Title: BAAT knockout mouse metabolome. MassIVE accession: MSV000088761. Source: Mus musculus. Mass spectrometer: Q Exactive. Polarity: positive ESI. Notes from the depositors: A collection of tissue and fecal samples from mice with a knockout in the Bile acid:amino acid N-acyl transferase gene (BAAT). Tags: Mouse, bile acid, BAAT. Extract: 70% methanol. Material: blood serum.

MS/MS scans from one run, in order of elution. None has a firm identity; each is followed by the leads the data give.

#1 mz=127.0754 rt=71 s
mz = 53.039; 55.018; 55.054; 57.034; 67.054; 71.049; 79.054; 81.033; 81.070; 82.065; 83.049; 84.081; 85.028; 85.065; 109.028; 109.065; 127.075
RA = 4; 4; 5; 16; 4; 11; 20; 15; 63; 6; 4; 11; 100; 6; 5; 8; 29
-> Neutral losses: C3H6 to 85.028, CH2O2 to 81.070, C2H6O to 81.033. Fragments with one fitting formula: 109.065 C7H9O+, 85.065 C5H9O+, 85.028 C4H5O2+, 82.065 C5H8N+, 81.070 C6H9+, 81.033 C5H5O+, 79.054 C6H7+, 71.049 C4H7O+, 57.034 C3H5O+, 55.054 C4H7+.

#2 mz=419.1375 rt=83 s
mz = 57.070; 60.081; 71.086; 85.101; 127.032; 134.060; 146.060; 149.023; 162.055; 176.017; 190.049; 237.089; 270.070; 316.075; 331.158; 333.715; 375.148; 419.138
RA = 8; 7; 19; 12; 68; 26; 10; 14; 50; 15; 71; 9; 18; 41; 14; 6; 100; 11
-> Tentative formulas, best first: C19H23N4O5S+, score 0.58. If right, neutral C19H22N4O5S, [M+H]+. Assuming C19H23N4O5S+: main product ions: 375.148 C18H23N4O3S+, 331.158 C17H23N4OS+, 316.075 C15H14N3O3S+, 270.070 C14H12N3OS+, 190.049 C10H8NO3+, 162.055 C9H8NO2+, 149.023 C8H5O3+, 146.060 C9H8NO+, 134.060 C8H8NO+, 127.032 C5H7N2S+, 85.101 C6H13+, 71.086 C5H11+, 60.081 C3H10N+, 57.070 C4H9+. Neutral losses: CO2 to 375.148.

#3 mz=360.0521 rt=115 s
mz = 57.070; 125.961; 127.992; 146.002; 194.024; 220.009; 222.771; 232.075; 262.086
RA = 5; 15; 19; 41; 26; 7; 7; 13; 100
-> Tentative formulas, best first: C17H14NO6S+, score 0.16. Fragments with one fitting formula: 57.070 C4H9+.

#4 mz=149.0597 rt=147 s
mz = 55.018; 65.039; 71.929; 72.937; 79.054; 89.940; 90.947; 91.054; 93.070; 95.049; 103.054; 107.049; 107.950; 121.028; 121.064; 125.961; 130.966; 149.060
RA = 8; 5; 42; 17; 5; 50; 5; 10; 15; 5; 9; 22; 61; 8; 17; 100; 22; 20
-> Ion formula probably C9H9O2+. Some main peaks are unassigned, so the spectrum may be mixed.

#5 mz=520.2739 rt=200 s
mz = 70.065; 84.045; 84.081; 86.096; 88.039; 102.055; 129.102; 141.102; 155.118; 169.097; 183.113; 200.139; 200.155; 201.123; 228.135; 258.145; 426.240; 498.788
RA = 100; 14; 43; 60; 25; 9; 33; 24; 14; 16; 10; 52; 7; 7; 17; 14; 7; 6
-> Fragments with one fitting formula: 169.097 C8H13N2O2+, 155.118 C8H15N2O+, 141.102 C7H13N2O+, 129.102 C6H13N2O+, 102.055 C4H8NO2+, 88.039 C3H6NO2+, 86.096 C5H12N+, 84.081 C5H10N+, 84.045 C4H6NO+, 70.065 C4H8N+. Often a marker: 86.096 (leucine or isoleucine immonium), 84.081 (lysine or pipecolate immonium), 70.065 (proline immonium); isomers are possible.

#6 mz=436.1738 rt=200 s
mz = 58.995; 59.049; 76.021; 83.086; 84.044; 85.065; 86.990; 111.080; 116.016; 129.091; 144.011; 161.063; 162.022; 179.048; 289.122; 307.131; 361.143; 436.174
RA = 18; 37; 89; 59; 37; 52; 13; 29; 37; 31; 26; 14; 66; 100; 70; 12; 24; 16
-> Ion formula probably C17H30N3O8S+. Likely class: Carboxylic acids and derivatives. (p = 0.54).
Peaks: m/z 436.174 C17H30N3O8S+ precursor; m/z 361.143 C15H25N2O6S+ (loss of C2H5NO2); m/z 307.131 C12H23N2O5S+; m/z 289.122 C12H21N2O4S+; m/z 162.022 C5H8NO3S+; m/z 161.063 C7H13O2S+; m/z 144.011 C5H6NO2S+; m/z 129.091 C7H13O2+; m/z 116.016 C4H6NOS+; m/z 111.080 C7H11O+; m/z 86.990 C3H3OS+; m/z 85.065 C5H9O+; m/z 84.044 C4H6NO+; m/z 83.086 C6H11+; m/z 76.021 C2H6NS+; m/z 59.049 C3H7O+; m/z 58.995 C2H3S+

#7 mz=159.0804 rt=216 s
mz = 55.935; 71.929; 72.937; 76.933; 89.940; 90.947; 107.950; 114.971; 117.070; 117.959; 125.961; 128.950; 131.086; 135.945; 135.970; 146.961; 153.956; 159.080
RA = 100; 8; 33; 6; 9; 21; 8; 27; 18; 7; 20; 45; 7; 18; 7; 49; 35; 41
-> Ion formula probably C11H11O+. Possibly formed in the source. Some main peaks are unassigned, so the spectrum may be mixed.

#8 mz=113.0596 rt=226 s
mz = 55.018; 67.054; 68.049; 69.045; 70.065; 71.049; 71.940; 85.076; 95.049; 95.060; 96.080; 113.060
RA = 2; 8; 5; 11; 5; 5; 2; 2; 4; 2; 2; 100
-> Neutral losses: H2O to 95.049, C2H2O to 71.049, CH2O2 to 67.054. Fragments with one fitting formula: 95.049 C6H7O+, 71.049 C4H7O+, 69.045 C3H5N2+, 68.049 C4H6N+, 67.054 C5H7+, 55.018 C3H3O+.

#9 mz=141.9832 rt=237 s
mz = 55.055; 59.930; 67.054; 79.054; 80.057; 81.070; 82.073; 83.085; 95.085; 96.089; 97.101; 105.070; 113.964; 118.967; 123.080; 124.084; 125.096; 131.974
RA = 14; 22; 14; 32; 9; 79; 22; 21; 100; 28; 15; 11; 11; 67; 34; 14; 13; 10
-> No annotation.

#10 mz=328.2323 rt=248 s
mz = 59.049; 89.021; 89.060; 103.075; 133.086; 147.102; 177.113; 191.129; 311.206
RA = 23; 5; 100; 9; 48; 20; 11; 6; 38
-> Tentatively COCCOCCOCCOCCOCCOCCOC (C14H30O7, [M+NH4]+). Likely class: Organooxygen compounds. (p = 0.60).
Chance of each structure for C14H30O7 [M+NH4]+: COCCOCCOCCOCCOCCOCCOC: 0.60; something else: 0.40
Peaks: m/z 311.206 C14H31O7+ (loss of NH3); m/z 177.113 C8H17O4+; m/z 147.102 C7H15O3+; m/z 133.086 C6H13O3+; m/z 103.075 C5H11O2+; m/z 89.060 C4H9O2+; m/z 59.049 C3H7O+

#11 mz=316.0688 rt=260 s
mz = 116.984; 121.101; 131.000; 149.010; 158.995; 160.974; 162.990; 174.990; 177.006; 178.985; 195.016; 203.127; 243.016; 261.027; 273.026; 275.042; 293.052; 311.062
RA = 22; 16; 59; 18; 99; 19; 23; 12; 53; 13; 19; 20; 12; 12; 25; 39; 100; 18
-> Unassigned.

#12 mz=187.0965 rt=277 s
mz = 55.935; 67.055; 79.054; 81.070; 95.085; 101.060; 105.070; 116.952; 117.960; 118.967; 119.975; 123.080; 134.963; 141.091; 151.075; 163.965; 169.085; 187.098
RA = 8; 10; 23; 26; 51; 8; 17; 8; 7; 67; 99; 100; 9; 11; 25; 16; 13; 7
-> Ion C9H15O4+, likely [M+H]+ of C9H14O4; structure open. (p = 0.78).
Peaks: m/z 187.098 C9H15O4+ precursor; m/z 169.085 C9H13O3+ (loss of H2O); m/z 151.075 C9H11O2+ (loss of 2 H2O); m/z 141.091 C8H13O2+ (loss of CH2O2); m/z 123.080 C8H11O+ (loss of CH2O2 + H2O); m/z 105.070 C8H9+ (loss of CH6O4); m/z 101.060 C5H9O2+ (loss of C4H6O2); m/z 95.085 C7H11+ (loss of C2H4O4); m/z 81.070 C6H9+; m/z 79.054 C6H7+; m/z 67.055 C5H7+

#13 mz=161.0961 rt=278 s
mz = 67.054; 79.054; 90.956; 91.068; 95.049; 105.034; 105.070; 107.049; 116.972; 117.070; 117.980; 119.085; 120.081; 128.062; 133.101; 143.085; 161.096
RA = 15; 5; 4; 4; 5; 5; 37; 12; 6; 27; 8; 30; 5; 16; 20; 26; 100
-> Tentative formulas, best first: C11H13O+, score 0.97. Assuming C11H13O+: fragment formulas: 143.085 C11H11+, 133.101 C10H13+, 119.085 C9H11+, 117.070 C9H9+, 107.049 C7H7O+, 105.070 C8H9+, 105.034 C7H5O+, 95.049 C6H7O+, 79.054 C6H7+, 67.054 C5H7+. Neutral losses: H2O to 143.085, CO to 133.101, C2H2O to 119.085, C4H8 to 105.034.

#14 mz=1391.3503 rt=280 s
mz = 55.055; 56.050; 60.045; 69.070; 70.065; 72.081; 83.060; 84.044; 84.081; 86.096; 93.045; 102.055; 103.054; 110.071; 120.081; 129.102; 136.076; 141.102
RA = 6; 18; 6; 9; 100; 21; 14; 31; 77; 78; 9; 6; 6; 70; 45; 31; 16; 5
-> Fragments with one fitting formula: 141.102 C7H13N2O+, 136.076 C8H10NO+, 129.102 C6H13N2O+, 120.081 C8H10N+, 110.071 C5H8N3+, 103.054 C8H7+, 102.055 C4H8NO2+, 93.045 C5H5N2+, 86.096 C5H12N+, 84.081 C5H10N+, 84.044 C4H6NO+, 83.060 C4H7N2+, 72.081 C4H10N+, 70.065 C4H8N+, 69.070 C5H9+, 60.045 C2H6NO+, 56.050 C3H6N+, 55.055 C4H7+. Often a marker: 136.076 (tyrosine immonium), 120.081 (phenylalanine immonium), 110.071 (histidine immonium); isomers are possible.

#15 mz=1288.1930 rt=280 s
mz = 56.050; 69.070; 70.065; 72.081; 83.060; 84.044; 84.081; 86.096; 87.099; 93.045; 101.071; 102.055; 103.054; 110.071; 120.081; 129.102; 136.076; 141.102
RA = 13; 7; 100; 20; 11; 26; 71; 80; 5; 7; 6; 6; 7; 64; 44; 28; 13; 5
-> Fragments with one fitting formula: 136.076 C8H10NO+, 129.102 C6H13N2O+, 120.081 C8H10N+, 110.071 C5H8N3+, 103.054 C8H7+, 102.055 C4H8NO2+, 101.071 C4H9N2O+, 93.045 C5H5N2+, 86.096 C5H12N+, 84.081 C5H10N+, 84.044 C4H6NO+, 83.060 C4H7N2+, 72.081 C4H10N+, 70.065 C4H8N+, 69.070 C5H9+, 56.050 C3H6N+. Often a marker: 120.081 (phenylalanine immonium), 110.071 (histidine immonium), 86.096 (leucine or isoleucine immonium); isomers are possible.

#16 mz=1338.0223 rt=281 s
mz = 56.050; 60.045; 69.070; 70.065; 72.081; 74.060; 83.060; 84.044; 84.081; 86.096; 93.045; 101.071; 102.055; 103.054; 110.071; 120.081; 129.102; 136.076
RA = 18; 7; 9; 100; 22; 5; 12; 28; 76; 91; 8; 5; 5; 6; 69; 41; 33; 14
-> Fragments with one fitting formula: 136.076 C8H10NO+, 129.102 C6H13N2O+, 120.081 C8H10N+, 110.071 C5H8N3+, 103.054 C8H7+, 102.055 C4H8NO2+, 101.071 C4H9N2O+, 93.045 C5H5N2+, 86.096 C5H12N+, 84.081 C5H10N+, 84.044 C4H6NO+, 83.060 C4H7N2+, 72.081 C4H10N+, 70.065 C4H8N+, 69.070 C5H9+, 60.045 C2H6NO+, 56.050 C3H6N+. Often a marker: 120.081 (phenylalanine immonium), 110.071 (histidine immonium), 86.096 (leucine or isoleucine immonium); isomers are possible.

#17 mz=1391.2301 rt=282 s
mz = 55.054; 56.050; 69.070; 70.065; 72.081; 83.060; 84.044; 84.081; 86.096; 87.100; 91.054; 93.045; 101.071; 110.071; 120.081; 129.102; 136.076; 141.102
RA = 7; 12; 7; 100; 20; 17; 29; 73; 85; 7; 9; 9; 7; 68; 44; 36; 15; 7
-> Fragments with one fitting formula: 141.102 C7H13N2O+, 136.076 C8H10NO+, 129.102 C6H13N2O+, 120.081 C8H10N+, 110.071 C5H8N3+, 101.071 C4H9N2O+, 93.045 C5H5N2+, 91.054 C7H7+, 86.096 C5H12N+, 84.081 C5H10N+, 84.044 C4H6NO+, 83.060 C4H7N2+, 72.081 C4H10N+, 70.065 C4H8N+, 69.070 C5H9+, 56.050 C3H6N+, 55.054 C4H7+. Often a marker: 136.076 (tyrosine immonium), 120.081 (phenylalanine immonium), 110.071 (histidine immonium); isomers are possible.

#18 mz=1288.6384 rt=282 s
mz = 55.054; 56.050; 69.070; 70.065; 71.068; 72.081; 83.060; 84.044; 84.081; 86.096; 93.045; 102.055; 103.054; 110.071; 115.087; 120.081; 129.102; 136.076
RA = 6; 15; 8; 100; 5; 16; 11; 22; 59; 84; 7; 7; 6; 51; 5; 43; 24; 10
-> Fragments with one fitting formula: 136.076 C8H10NO+, 129.102 C6H13N2O+, 120.081 C8H10N+, 115.087 C5H11N2O+, 110.071 C5H8N3+, 103.054 C8H7+, 102.055 C4H8NO2+, 93.045 C5H5N2+, 86.096 C5H12N+, 84.081 C5H10N+, 84.044 C4H6NO+, 83.060 C4H7N2+, 72.081 C4H10N+, 70.065 C4H8N+, 69.070 C5H9+, 56.050 C3H6N+, 55.054 C4H7+. Often a marker: 120.081 (phenylalanine immonium), 110.071 (histidine immonium), 86.096 (leucine or isoleucine immonium); isomers are possible.

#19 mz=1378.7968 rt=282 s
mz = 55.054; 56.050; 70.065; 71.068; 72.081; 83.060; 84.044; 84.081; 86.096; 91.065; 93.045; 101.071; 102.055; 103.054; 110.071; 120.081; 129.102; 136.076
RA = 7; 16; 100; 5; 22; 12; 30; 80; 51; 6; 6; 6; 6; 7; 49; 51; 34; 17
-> Fragments with one fitting formula: 136.076 C8H10NO+, 129.102 C6H13N2O+, 120.081 C8H10N+, 110.071 C5H8N3+, 103.054 C8H7+, 102.055 C4H8NO2+, 101.071 C4H9N2O+, 93.045 C5H5N2+, 86.096 C5H12N+, 84.081 C5H10N+, 84.044 C4H6NO+, 83.060 C4H7N2+, 72.081 C4H10N+, 70.065 C4H8N+, 56.050 C3H6N+, 55.054 C4H7+. Often a marker: 136.076 (tyrosine immonium), 120.081 (phenylalanine immonium), 110.071 (histidine immonium); isomers are possible.

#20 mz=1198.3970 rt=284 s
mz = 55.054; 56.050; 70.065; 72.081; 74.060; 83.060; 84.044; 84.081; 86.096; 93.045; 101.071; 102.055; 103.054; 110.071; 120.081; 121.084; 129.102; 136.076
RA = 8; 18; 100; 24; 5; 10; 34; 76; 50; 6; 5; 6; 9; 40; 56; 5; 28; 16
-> Fragments with one fitting formula: 136.076 C8H10NO+, 129.102 C6H13N2O+, 120.081 C8H10N+, 110.071 C5H8N3+, 103.054 C8H7+, 102.055 C4H8NO2+, 101.071 C4H9N2O+, 93.045 C5H5N2+, 86.096 C5H12N+, 84.081 C5H10N+, 84.044 C4H6NO+, 83.060 C4H7N2+, 74.060 C3H8NO+, 72.081 C4H10N+, 70.065 C4H8N+, 56.050 C3H6N+, 55.054 C4H7+. Often a marker: 136.076 (tyrosine immonium), 120.081 (phenylalanine immonium), 110.071 (histidine immonium); isomers are possible.

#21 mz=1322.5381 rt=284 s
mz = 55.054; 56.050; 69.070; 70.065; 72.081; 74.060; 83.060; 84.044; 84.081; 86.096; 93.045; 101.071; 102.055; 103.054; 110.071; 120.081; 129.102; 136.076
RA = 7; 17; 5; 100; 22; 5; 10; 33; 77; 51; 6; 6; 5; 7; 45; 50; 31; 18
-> Fragments with one fitting formula: 136.076 C8H10NO+, 129.102 C6H13N2O+, 120.081 C8H10N+, 110.071 C5H8N3+, 103.054 C8H7+, 102.055 C4H8NO2+, 101.071 C4H9N2O+, 93.045 C5H5N2+, 86.096 C5H12N+, 84.081 C5H10N+, 84.044 C4H6NO+, 83.060 C4H7N2+, 72.081 C4H10N+, 70.065 C4H8N+, 69.070 C5H9+, 56.050 C3H6N+, 55.054 C4H7+. Often a marker: 136.076 (tyrosine immonium), 120.081 (phenylalanine immonium), 110.071 (histidine immonium); isomers are possible.

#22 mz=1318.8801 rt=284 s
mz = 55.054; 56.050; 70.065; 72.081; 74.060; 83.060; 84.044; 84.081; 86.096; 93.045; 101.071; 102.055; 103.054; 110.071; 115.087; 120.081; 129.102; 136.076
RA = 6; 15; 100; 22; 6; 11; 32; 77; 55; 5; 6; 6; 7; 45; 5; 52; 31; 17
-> Fragments with one fitting formula: 136.076 C8H10NO+, 129.102 C6H13N2O+, 120.081 C8H10N+, 115.087 C5H11N2O+, 110.071 C5H8N3+, 103.054 C8H7+, 102.055 C4H8NO2+, 101.071 C4H9N2O+, 93.045 C5H5N2+, 86.096 C5H12N+, 84.081 C5H10N+, 84.044 C4H6NO+, 83.060 C4H7N2+, 74.060 C3H8NO+, 72.081 C4H10N+, 70.065 C4H8N+, 56.050 C3H6N+, 55.054 C4H7+. Often a marker: 136.076 (tyrosine immonium), 120.081 (phenylalanine immonium), 110.071 (histidine immonium); isomers are possible.

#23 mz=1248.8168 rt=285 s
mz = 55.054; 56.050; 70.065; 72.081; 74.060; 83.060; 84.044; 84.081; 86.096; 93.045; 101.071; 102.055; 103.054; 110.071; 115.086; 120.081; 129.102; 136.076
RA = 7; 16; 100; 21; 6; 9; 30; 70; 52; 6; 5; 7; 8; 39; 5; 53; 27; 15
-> Fragments with one fitting formula: 136.076 C8H10NO+, 129.102 C6H13N2O+, 120.081 C8H10N+, 110.071 C5H8N3+, 103.054 C8H7+, 102.055 C4H8NO2+, 101.071 C4H9N2O+, 93.045 C5H5N2+, 86.096 C5H12N+, 84.081 C5H10N+, 84.044 C4H6NO+, 83.060 C4H7N2+, 74.060 C3H8NO+, 72.081 C4H10N+, 70.065 C4H8N+, 56.050 C3H6N+, 55.054 C4H7+. Often a marker: 136.076 (tyrosine immonium), 120.081 (phenylalanine immonium), 110.071 (histidine immonium); isomers are possible.

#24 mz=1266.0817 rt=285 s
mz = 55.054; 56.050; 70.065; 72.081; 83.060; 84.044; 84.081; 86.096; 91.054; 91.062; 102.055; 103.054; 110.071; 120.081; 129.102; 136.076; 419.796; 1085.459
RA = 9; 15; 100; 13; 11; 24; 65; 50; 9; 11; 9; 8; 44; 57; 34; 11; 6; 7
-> Fragments with one fitting formula: 136.076 C8H10NO+, 129.102 C6H13N2O+, 120.081 C8H10N+, 110.071 C5H8N3+, 103.054 C8H7+, 102.055 C4H8NO2+, 91.054 C7H7+, 86.096 C5H12N+, 84.081 C5H10N+, 84.044 C4H6NO+, 83.060 C4H7N2+, 72.081 C4H10N+, 70.065 C4H8N+, 56.050 C3H6N+, 55.054 C4H7+. Often a marker: 120.081 (phenylalanine immonium), 110.071 (histidine immonium), 86.096 (leucine or isoleucine immonium); isomers are possible.

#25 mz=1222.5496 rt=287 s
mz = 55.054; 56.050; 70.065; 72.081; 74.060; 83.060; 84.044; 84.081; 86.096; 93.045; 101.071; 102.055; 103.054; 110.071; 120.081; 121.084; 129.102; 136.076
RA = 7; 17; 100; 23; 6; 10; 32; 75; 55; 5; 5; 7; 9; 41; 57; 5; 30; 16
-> Fragments with one fitting formula: 136.076 C8H10NO+, 129.102 C6H13N2O+, 120.081 C8H10N+, 110.071 C5H8N3+, 103.054 C8H7+, 102.055 C4H8NO2+, 101.071 C4H9N2O+, 93.045 C5H5N2+, 86.096 C5H12N+, 84.081 C5H10N+, 84.044 C4H6NO+, 83.060 C4H7N2+, 74.060 C3H8NO+, 72.081 C4H10N+, 70.065 C4H8N+, 56.050 C3H6N+, 55.054 C4H7+. Often a marker: 136.076 (tyrosine immonium), 120.081 (phenylalanine immonium), 110.071 (histidine immonium); isomers are possible.
